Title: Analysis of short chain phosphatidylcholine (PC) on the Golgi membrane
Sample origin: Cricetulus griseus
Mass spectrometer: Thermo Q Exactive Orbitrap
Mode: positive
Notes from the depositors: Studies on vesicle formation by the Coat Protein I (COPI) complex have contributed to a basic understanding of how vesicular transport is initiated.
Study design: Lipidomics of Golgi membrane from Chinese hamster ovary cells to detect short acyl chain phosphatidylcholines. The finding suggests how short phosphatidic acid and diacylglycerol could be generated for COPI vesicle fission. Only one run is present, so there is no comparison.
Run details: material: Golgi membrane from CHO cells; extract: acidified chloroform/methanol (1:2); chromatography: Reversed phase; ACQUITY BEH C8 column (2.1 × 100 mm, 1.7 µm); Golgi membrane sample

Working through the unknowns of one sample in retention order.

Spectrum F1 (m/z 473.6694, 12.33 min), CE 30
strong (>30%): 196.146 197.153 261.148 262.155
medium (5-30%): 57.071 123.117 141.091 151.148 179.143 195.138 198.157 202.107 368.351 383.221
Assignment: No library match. No formula scored well. Fragments with one fitting formula: 151.148 C11H19+. The spectrum may be mixed.

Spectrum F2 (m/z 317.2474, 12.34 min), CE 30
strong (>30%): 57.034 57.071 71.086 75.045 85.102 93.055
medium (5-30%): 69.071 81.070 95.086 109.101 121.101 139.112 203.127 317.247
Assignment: Likely formula C21H32O2 ([M+H]+, ion C21H33O2+). Confidence 0.72. The spectrum may be mixed.
Fragment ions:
57.034 C3H5O+
57.071 C4H9+
69.071 C5H9+
71.086 C5H11+
75.045 C3H7O2+
81.070 C6H9+
85.102 C6H13+
95.086 C7H11+
109.101 C8H13+
121.101 C9H13+
139.112 C9H15O+
317.247 C21H33O2+ (precursor)

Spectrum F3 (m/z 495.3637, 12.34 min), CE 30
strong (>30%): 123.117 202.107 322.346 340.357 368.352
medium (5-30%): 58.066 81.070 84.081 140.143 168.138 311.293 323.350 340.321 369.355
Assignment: Composition C25H53NO6P+; not identified further. The selected precursor is its M+1 isotope peak. The spectrum may be mixed.
